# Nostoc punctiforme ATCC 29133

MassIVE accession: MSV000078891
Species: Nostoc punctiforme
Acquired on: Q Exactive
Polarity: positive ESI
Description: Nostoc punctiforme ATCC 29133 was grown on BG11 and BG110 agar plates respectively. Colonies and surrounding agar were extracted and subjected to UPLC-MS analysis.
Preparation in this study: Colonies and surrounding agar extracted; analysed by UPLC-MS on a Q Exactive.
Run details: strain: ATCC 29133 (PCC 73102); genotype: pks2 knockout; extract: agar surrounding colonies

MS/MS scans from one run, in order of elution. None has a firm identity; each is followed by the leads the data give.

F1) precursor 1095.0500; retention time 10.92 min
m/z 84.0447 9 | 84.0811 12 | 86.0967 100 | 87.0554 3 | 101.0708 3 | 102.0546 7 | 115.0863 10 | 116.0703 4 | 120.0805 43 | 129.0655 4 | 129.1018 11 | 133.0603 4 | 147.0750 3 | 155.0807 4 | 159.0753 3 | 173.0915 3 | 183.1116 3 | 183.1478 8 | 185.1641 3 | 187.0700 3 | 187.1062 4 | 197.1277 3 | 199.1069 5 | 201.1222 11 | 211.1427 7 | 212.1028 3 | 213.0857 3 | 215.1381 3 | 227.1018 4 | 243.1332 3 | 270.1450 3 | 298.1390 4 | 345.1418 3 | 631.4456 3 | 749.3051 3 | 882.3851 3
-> Fragments with one fitting formula: 120.0805 C8H10N+, 115.0863 C5H11N2O+, 102.0546 C4H8NO2+, 86.0967 C5H12N+, 84.0811 C5H10N+, 84.0447 C4H6NO+. Possible markers: 120.0805 (phenylalanine immonium), 86.0967 (leucine or isoleucine immonium). No formula scored well. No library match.

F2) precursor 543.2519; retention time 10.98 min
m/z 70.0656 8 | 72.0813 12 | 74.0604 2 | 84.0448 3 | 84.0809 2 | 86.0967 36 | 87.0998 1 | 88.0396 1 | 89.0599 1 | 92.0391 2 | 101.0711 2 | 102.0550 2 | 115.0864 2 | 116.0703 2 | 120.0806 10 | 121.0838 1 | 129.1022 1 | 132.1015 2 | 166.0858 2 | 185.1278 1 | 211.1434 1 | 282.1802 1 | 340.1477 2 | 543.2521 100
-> Fragments with one fitting formula: 120.0806 C8H10N+, 115.0864 C5H11N2O+, 101.0711 C4H9N2O+, 86.0967 C5H12N+, 84.0809 C5H10N+, 84.0448 C4H6NO+, 74.0604 C3H8NO+, 72.0813 C4H10N+, 70.0656 C4H8N+. Possible markers: 120.0806 (phenylalanine immonium), 86.0967 (leucine or isoleucine immonium), 70.0656 (proline immonium). No formula scored well. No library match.

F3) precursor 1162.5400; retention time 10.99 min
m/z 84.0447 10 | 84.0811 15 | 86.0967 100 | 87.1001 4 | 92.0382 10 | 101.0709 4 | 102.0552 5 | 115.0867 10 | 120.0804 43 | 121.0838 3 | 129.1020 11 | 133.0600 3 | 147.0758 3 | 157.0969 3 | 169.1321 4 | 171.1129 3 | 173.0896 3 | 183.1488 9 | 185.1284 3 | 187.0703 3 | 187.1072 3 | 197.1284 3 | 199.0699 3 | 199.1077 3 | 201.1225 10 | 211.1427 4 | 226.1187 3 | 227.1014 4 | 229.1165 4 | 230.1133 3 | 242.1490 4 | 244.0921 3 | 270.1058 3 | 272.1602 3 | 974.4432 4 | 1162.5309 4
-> Fragments with one fitting formula: 120.0804 C8H10N+, 115.0867 C5H11N2O+, 102.0552 C4H8NO2+, 86.0967 C5H12N+, 84.0811 C5H10N+, 84.0447 C4H6NO+. Possible markers: 120.0804 (phenylalanine immonium), 86.0967 (leucine or isoleucine immonium), 84.0811 (lysine or pipecolate immonium). No formula scored well. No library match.

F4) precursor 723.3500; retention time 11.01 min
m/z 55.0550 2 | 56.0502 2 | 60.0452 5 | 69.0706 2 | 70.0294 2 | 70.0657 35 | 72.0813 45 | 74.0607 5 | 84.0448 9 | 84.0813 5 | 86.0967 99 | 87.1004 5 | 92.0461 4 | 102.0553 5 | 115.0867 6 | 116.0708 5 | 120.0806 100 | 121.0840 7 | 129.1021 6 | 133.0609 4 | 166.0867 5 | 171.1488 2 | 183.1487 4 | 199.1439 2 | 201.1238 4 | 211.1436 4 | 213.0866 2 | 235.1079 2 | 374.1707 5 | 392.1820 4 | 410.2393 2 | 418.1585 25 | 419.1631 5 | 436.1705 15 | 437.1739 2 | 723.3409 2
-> Fragments with one fitting formula: 120.0806 C8H10N+, 115.0867 C5H11N2O+, 102.0553 C4H8NO2+, 86.0967 C5H12N+, 84.0813 C5H10N+, 84.0448 C4H6NO+, 74.0607 C3H8NO+, 72.0813 C4H10N+, 70.0657 C4H8N+. Possible markers: 120.0806 (phenylalanine immonium), 86.0967 (leucine or isoleucine immonium), 70.0657 (proline immonium). No formula scored well. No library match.

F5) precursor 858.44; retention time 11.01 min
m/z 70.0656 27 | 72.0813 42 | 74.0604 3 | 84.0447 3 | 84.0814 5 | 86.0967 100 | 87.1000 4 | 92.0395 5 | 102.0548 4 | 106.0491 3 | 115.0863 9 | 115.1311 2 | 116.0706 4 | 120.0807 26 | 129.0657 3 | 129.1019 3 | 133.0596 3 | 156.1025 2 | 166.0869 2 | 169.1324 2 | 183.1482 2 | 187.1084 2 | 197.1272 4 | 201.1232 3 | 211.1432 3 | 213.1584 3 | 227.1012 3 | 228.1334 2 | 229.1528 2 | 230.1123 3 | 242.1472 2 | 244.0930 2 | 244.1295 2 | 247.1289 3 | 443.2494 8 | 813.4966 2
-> Fragments with one fitting formula: 120.0807 C8H10N+, 115.0863 C5H11N2O+, 86.0967 C5H12N+, 72.0813 C4H10N+, 70.0656 C4H8N+. Possible markers: 120.0807 (phenylalanine immonium), 86.0967 (leucine or isoleucine immonium), 70.0656 (proline immonium). No formula scored well. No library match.

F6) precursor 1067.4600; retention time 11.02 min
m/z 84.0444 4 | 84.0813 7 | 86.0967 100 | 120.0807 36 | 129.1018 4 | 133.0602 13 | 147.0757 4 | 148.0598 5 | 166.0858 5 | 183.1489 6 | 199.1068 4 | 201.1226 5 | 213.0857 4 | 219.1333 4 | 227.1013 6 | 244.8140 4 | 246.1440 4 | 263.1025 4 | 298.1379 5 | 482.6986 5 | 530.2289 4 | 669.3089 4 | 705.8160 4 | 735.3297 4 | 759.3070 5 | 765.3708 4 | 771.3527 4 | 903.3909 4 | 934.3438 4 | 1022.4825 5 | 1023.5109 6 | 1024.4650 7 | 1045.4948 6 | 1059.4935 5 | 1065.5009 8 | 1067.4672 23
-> Fragments with one fitting formula: 120.0807 C8H10N+, 86.0967 C5H12N+, 84.0813 C5H10N+. Possible markers: 120.0807 (phenylalanine immonium), 86.0967 (leucine or isoleucine immonium). No formula scored well. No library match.

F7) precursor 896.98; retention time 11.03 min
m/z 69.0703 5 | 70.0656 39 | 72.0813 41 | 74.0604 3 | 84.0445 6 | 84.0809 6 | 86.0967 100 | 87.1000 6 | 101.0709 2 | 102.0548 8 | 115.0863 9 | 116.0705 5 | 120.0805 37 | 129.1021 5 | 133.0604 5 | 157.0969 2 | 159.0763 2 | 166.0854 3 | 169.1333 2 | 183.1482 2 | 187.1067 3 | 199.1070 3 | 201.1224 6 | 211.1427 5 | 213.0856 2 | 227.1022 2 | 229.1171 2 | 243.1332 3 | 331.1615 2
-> Fragments with one fitting formula: 120.0805 C8H10N+, 115.0863 C5H11N2O+, 102.0548 C4H8NO2+, 86.0967 C5H12N+, 84.0809 C5H10N+, 84.0445 C4H6NO+, 72.0813 C4H10N+, 70.0656 C4H8N+. Possible markers: 120.0805 (phenylalanine immonium), 86.0967 (leucine or isoleucine immonium), 70.0656 (proline immonium). No formula scored well. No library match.

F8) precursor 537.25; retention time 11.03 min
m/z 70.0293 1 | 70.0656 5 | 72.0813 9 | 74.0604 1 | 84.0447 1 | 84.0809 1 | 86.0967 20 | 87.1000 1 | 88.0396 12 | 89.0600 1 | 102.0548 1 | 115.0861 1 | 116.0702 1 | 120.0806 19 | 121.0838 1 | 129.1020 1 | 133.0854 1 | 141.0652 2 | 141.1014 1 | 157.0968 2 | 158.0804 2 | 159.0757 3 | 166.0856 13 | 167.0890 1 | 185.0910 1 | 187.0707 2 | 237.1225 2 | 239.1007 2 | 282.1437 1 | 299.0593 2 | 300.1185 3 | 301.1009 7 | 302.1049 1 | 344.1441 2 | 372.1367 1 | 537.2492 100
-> Fragments with one fitting formula: 120.0806 C8H10N+, 115.0861 C5H11N2O+, 102.0548 C4H8NO2+, 89.0600 C4H9O2+, 88.0396 C3H6NO2+, 86.0967 C5H12N+, 84.0809 C5H10N+, 74.0604 C3H8NO+, 72.0813 C4H10N+, 70.0656 C4H8N+, 70.0293 C3H4NO+. Possible markers: 120.0806 (phenylalanine immonium), 86.0967 (leucine or isoleucine immonium), 70.0656 (proline immonium). No formula scored well. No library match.

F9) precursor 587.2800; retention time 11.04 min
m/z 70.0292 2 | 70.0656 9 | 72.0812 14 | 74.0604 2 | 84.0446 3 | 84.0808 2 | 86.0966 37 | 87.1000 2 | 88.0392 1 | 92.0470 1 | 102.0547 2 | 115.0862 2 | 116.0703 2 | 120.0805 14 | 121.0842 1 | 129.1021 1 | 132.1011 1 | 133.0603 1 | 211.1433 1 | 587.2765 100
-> Fragments with one fitting formula: 120.0805 C8H10N+, 116.0703 C5H10NO2+, 115.0862 C5H11N2O+, 86.0966 C5H12N+, 84.0808 C5H10N+, 84.0446 C4H6NO+, 72.0812 C4H10N+, 70.0656 C4H8N+. Possible markers: 120.0805 (phenylalanine immonium), 86.0966 (leucine or isoleucine immonium), 70.0656 (proline immonium). No formula scored well. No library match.

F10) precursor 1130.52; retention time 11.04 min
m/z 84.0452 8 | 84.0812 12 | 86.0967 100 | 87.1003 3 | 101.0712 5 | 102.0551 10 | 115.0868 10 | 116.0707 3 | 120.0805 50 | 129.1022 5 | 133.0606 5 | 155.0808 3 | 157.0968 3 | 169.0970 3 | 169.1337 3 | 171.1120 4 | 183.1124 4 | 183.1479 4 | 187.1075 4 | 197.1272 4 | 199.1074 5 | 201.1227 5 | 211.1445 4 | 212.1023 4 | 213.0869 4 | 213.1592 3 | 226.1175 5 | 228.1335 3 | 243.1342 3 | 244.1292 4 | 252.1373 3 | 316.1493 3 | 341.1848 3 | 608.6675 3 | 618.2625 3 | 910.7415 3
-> Fragments with one fitting formula: 120.0805 C8H10N+, 115.0868 C5H11N2O+, 102.0551 C4H8NO2+, 86.0967 C5H12N+, 84.0812 C5H10N+, 84.0452 C4H6NO+. Possible markers: 120.0805 (phenylalanine immonium), 86.0967 (leucine or isoleucine immonium). No formula scored well. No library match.

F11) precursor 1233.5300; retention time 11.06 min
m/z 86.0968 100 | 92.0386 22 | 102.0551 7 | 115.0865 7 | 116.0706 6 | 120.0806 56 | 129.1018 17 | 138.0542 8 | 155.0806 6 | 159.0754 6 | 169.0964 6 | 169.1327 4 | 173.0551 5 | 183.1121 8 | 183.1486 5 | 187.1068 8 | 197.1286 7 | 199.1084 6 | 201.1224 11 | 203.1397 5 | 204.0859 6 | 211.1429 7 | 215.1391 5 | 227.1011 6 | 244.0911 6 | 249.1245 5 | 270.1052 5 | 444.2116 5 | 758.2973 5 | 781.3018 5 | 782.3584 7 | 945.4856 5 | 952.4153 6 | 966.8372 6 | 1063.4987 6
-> Fragments with one fitting formula: 120.0806 C8H10N+, 116.0706 C5H10NO2+, 115.0865 C5H11N2O+, 102.0551 C4H8NO2+, 86.0968 C5H12N+. Possible markers: 120.0806 (phenylalanine immonium), 86.0968 (leucine or isoleucine immonium). No formula scored well. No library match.

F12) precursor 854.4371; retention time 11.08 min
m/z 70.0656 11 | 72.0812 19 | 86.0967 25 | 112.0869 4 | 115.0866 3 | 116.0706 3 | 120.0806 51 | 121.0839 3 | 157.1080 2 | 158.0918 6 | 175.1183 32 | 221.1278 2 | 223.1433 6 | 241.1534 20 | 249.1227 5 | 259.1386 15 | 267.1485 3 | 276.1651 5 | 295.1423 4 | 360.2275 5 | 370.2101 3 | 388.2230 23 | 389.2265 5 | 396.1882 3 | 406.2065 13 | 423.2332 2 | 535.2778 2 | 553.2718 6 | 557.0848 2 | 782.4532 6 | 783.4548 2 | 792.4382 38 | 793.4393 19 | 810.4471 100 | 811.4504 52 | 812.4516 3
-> Fragments with one fitting formula: 120.0806 C8H10N+, 86.0967 C5H12N+, 72.0812 C4H10N+, 70.0656 C4H8N+. Possible markers: 120.0806 (phenylalanine immonium), 86.0967 (leucine or isoleucine immonium). No formula scored well. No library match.

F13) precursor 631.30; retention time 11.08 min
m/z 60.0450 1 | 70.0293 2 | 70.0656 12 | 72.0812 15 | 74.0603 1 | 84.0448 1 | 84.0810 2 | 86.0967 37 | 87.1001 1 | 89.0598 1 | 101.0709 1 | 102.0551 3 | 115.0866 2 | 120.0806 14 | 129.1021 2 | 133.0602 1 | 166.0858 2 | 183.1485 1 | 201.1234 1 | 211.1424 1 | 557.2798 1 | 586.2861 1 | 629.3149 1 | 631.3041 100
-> Fragments with one fitting formula: 120.0806 C8H10N+, 115.0866 C5H11N2O+, 102.0551 C4H8NO2+, 86.0967 C5H12N+, 72.0812 C4H10N+, 70.0656 C4H8N+. Possible markers: 120.0806 (phenylalanine immonium), 86.0967 (leucine or isoleucine immonium), 70.0656 (proline immonium). No formula scored well. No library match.

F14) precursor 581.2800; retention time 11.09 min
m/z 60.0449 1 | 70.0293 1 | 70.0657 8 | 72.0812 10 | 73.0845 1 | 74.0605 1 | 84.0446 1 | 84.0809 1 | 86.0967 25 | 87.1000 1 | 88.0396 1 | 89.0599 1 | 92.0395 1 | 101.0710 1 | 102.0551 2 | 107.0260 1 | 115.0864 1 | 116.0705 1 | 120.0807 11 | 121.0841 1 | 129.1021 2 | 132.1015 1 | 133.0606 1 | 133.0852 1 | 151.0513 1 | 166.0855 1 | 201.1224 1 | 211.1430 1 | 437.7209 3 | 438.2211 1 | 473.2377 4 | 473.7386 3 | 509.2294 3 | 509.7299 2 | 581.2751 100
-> Fragments with one fitting formula: 120.0807 C8H10N+, 115.0864 C5H11N2O+, 102.0551 C4H8NO2+, 89.0599 C4H9O2+, 86.0967 C5H12N+, 84.0809 C5H10N+, 74.0605 C3H8NO+, 72.0812 C4H10N+, 70.0657 C4H8N+. Possible markers: 120.0807 (phenylalanine immonium), 86.0967 (leucine or isoleucine immonium), 70.0657 (proline immonium). No formula scored well. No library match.

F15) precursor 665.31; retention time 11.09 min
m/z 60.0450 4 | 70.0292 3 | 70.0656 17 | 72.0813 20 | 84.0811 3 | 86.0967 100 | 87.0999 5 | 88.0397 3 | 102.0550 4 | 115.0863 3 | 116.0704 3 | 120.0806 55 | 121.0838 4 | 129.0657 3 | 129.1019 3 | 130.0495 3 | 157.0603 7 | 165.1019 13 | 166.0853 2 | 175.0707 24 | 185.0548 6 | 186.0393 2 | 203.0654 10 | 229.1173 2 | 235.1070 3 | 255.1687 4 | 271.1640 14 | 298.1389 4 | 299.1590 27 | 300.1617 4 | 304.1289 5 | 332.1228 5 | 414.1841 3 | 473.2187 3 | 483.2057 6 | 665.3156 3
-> Fragments with one fitting formula: 120.0806 C8H10N+, 86.0967 C5H12N+, 72.0813 C4H10N+, 70.0656 C4H8N+. Possible markers: 120.0806 (phenylalanine immonium), 86.0967 (leucine or isoleucine immonium), 70.0656 (proline immonium). No formula scored well. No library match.

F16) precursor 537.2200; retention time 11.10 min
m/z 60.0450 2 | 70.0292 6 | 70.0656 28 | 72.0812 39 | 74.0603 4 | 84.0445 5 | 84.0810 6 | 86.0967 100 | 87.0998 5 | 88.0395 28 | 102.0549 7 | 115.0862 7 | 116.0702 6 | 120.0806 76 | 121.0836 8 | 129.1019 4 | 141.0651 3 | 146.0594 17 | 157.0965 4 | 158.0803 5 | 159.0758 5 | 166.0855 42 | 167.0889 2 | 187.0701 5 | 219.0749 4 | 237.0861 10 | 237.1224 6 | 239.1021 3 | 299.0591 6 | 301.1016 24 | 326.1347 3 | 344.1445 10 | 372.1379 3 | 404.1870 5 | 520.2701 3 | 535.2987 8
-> Fragments with one fitting formula: 120.0806 C8H10N+, 116.0702 C5H10NO2+, 115.0862 C5H11N2O+, 102.0549 C4H8NO2+, 88.0395 C3H6NO2+, 86.0967 C5H12N+, 84.0810 C5H10N+, 84.0445 C4H6NO+, 72.0812 C4H10N+, 70.0656 C4H8N+, 70.0292 C3H4NO+. Possible markers: 120.0806 (phenylalanine immonium), 86.0967 (leucine or isoleucine immonium), 70.0656 (proline immonium). No formula scored well. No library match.
